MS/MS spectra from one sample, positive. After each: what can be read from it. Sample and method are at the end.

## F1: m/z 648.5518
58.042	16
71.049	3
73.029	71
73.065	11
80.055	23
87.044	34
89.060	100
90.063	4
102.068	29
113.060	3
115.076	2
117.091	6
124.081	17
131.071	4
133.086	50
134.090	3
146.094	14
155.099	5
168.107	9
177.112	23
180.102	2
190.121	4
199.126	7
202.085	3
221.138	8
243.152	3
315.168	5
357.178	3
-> Fragments with one fitting formula: 133.086 C6H13O3+, 117.091 C6H13O2+, 89.060 C4H9O2+, 87.044 C4H7O2+, 73.065 C4H9O+, 73.029 C3H5O2+. Commonly read as 133.086 (polyethylene glycol unit), 89.060 (polyethylene glycol unit), though other structures fit. Observed at 252 s.

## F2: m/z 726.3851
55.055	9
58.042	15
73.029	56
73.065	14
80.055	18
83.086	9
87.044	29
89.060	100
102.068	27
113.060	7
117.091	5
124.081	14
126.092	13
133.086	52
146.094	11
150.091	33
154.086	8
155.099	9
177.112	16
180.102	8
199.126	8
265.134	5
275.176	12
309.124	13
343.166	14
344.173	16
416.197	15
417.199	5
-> Fragments with one fitting formula: 154.086 C8H12NO2+, 150.091 C9H12NO+, 133.086 C6H13O3+, 126.092 C7H12NO+, 117.091 C6H13O2+, 113.060 C6H9O2+, 89.060 C4H9O2+, 87.044 C4H7O2+, 83.086 C6H11+, 73.065 C4H9O+, 73.029 C3H5O2+, 55.055 C4H7+. Commonly read as 133.086 (polyethylene glycol unit), 89.060 (polyethylene glycol unit), though other structures fit. Observed at 255 s.

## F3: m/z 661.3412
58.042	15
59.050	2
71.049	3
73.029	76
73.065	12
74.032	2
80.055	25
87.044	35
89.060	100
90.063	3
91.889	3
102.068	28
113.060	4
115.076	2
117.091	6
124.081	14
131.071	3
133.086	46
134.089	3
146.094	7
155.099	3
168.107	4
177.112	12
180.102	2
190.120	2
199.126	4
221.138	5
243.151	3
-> Fragments with one fitting formula: 133.086 C6H13O3+, 117.091 C6H13O2+, 89.060 C4H9O2+, 87.044 C4H7O2+, 73.065 C4H9O+, 73.029 C3H5O2+. Commonly read as 133.086 (polyethylene glycol unit), 89.060 (polyethylene glycol unit), though other structures fit. Observed at 258 s.

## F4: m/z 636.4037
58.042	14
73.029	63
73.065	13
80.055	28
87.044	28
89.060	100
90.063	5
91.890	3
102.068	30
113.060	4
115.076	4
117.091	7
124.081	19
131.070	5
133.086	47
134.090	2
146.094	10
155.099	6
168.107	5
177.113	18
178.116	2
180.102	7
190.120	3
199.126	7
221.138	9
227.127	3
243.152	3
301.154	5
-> Fragments with one fitting formula: 133.086 C6H13O3+, 117.091 C6H13O2+, 89.060 C4H9O2+, 87.044 C4H7O2+, 73.065 C4H9O+, 73.029 C3H5O2+. Commonly read as 133.086 (polyethylene glycol unit), 89.060 (polyethylene glycol unit), though other structures fit. Observed at 260 s.

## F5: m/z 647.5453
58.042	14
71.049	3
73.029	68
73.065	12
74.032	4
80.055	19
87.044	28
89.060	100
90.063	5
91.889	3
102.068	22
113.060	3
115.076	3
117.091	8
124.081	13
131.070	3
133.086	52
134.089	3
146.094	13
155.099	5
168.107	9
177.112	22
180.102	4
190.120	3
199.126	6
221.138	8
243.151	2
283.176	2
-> Formula candidates: C37H75O8+ 0.54. If right, neutral C37H74O8, [M+H]+. If C37H75O8+: peaks explained: 117.091 C6H13O2+, 87.044 C4H7O2+, 73.065 C4H9O+, 73.029 C3H5O2+. Observed at 261 s.

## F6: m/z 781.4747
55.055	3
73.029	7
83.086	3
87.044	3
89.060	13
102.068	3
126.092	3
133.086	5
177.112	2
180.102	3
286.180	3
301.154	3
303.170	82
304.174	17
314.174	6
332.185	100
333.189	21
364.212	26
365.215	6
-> Fragments with one fitting formula: 133.086 C6H13O3+, 89.060 C4H9O2+, 73.029 C3H5O2+. Observed at 263 s.

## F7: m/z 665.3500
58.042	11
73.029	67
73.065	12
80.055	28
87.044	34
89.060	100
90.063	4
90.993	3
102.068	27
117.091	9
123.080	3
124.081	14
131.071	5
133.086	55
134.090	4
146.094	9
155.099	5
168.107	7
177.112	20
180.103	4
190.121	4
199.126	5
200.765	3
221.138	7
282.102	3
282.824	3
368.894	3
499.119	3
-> Fragments with one fitting formula: 133.086 C6H13O3+, 117.091 C6H13O2+, 89.060 C4H9O2+, 87.044 C4H7O2+, 73.065 C4H9O+, 73.029 C3H5O2+. Commonly read as 133.086 (polyethylene glycol unit), 89.060 (polyethylene glycol unit), though other structures fit. Observed at 264 s.

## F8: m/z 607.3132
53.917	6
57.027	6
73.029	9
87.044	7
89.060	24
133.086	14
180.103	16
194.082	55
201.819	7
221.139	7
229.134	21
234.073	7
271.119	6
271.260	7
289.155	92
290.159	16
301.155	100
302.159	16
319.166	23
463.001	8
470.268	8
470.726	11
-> Ion formula probably C33H43N4O7+. Likely class: Tetrapyrroles and derivatives. Estimated probability 0.68. Observed at 284 s.
Possible structures for C33H42N4O7 [M+H]+ (probability): CCC1=C(C)C(Cc2[nH]c(Cc3[nH]c(C=C4NC(=O)C(CO)C4CC)c(C)c3CCC(=O)O)c(CCC(=O)O)c2C)=NC1=O 13% | C=CC1=C(C)C(Cc2[nH]c(Cc3[nH]c(C=C4NC(=O)C(C)C4CC)c(C)c3CC(O)C(=O)O)c(CCC(=O)O)c2C)NC1=O 6% | CCC1=C(C)C(Cc2[nH]c(CC3=C(CCC(=O)O)C(=CO)C(C=C4NC(=O)C(C)C4CC)N3)c(CCC(=O)O)c2C)=NC1=O 4% | not listed 77%
Assigned peaks: 73.029 = C3H5O2+ | 87.044 = C4H7O2+ | 180.103 = C10H14NO2+ | 194.082 = C10H12NO3+ | 229.134 = C14H17N2O+ | 234.073 = C7H12N3O6+ | 289.155 = C16H21N2O3+ | 301.155 = C17H21N2O3+ | 319.166 = C17H23N2O4+

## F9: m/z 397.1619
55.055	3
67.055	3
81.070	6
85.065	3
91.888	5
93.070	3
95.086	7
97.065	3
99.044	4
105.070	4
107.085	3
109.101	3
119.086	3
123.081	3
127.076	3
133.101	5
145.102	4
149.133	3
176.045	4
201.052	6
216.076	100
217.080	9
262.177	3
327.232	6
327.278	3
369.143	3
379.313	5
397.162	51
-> [M+Na]+ of C21H26O6, probably C=CCc1cc(OC)c(OC(C)C(O)c2ccc(O)c(OC)c2)c(OC)c1. Estimated probability 0.73. Observed at 285 s.
Possible structures for C21H26O6 [M+Na]+ (probability): C=CCc1cc(OC)c(OC(C)C(O)c2ccc(O)c(OC)c2)c(OC)c1 73% | C=CCc1cc(OC)c(OC(C)C(O)c2cc(O)cc(OC)c2)c(OC)c1 3% | not listed 24%
Assigned peaks: 81.070 = C6H9+ | 95.086 = C7H11+ | 133.101 = C10H13+ | 201.052 = C10H10NaO3+ | 216.076 = C11H13NaO3+• | 397.162 = precursor

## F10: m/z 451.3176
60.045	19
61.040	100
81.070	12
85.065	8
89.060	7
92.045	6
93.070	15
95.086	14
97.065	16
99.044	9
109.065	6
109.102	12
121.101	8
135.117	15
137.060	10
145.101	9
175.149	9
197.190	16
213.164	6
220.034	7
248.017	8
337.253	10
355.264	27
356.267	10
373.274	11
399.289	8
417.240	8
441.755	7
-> Formula candidates: C25H43N2O5+ 0.27. Fragments with one fitting formula: 145.101 C11H13+, 137.060 C8H9O2+, 135.117 C10H15+, 121.101 C9H13+, 109.102 C8H13+, 109.065 C7H9O+, 99.044 C5H7O2+, 97.065 C6H9O+, 95.086 C7H11+, 93.070 C7H9+, 89.060 C4H9O2+, 85.065 C5H9O+, 81.070 C6H9+, 60.045 C2H6NO+. Observed at 300 s.

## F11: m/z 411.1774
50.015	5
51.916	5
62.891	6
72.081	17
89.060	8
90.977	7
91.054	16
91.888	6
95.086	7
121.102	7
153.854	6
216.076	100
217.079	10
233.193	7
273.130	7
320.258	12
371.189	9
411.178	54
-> Ion C22H28NaO6+, likely [M+Na]+ of C22H28O6; structure open. Estimated probability 0.89. Observed at 308 s.
Possible structures for C22H28O6 [M+Na]+ (probability): C=CCc1cc(OC)c(OC(C)C(O)c2ccc(OC)c(OC)c2)c(OC)c1 34% | C=CCc1cc(OC)c(OC(C)C(OC)c2ccc(O)c(OC)c2)c(OC)c1 26% | not listed 40%
Assigned peaks: 91.054 = C7H7+ | 95.086 = C7H11+ | 121.102 = C9H13+ | 216.076 = C11H13NaO3+• | 411.178 = precursor

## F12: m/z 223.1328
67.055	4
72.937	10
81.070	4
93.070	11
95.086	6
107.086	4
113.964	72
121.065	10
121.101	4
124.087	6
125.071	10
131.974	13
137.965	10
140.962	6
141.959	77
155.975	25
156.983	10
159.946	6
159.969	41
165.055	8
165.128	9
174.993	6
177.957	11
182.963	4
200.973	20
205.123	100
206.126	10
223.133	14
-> Ion formula probably C13H19O3+. The call may need more than this one scan. Much of the strong signal is not assigned to this ion. Observed at 311 s.

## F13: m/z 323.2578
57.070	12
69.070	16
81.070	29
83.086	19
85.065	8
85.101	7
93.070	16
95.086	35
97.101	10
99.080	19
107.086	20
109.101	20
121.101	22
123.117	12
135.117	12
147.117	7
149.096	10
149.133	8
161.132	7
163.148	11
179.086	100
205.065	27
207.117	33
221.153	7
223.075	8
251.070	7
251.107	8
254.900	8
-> Composition C20H35O3+; not identified further. Estimated probability 1.00. Observed at 327 s.
Assigned peaks: 57.070 = C4H9+ | 69.070 = C5H9+ | 81.070 = C6H9+ | 83.086 = C6H11+ | 85.065 = C5H9O+ | 85.101 = C6H13+ | 93.070 = C7H9+ | 95.086 = C7H11+ | 97.101 = C7H13+ | 99.080 = C6H11O+ | 107.086 = C8H11+ | 109.101 = C8H13+ | 121.101 = C9H13+ | 123.117 = C9H15+ | 135.117 = C10H15+ | 147.117 = C11H15+ | 149.096 = C10H13O+ | 149.133 = C11H17+ | 161.132 = C12H17+ | 163.148 = C12H19+ | 221.153 = C14H21O2+

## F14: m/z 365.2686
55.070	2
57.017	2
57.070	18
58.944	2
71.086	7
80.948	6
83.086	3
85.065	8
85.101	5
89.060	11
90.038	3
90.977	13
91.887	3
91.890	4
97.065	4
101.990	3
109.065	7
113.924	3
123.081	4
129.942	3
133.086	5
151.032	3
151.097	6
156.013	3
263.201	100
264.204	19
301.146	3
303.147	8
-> Ion C22H37O4+, likely [M+H]+ of C22H36O4; structure open. Estimated probability 0.73. Observed at 385 s.
Assigned peaks: 57.070 = C4H9+ | 71.086 = C5H11+ | 85.065 = C5H9O+ | 85.101 = C6H13+ | 109.065 = C7H9O+ | 151.097 = C6H15O4+ | 263.201 = C17H27O2+

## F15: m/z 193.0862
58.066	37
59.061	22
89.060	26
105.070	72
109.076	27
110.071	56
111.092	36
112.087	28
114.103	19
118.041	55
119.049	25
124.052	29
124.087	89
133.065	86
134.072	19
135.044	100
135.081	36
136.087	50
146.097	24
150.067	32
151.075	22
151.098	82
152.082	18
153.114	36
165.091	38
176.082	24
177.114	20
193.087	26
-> Neutral losses: CO to 165.091, C2H2O to 151.075, C2H4O2 to 133.065. Fragments with one fitting formula: 165.091 C10H13O2+, 152.082 C7H10N3O+, 136.087 C7H10N3+, 135.081 C9H11O+, 134.072 C7H8N3+, 124.087 C6H10N3+, 114.103 C5H12N3+, 112.087 C5H10N3+, 111.092 C6H11N2+, 105.070 C8H9+, 59.061 C2H7N2+, 58.066 C3H8N+. Observed at 417 s.
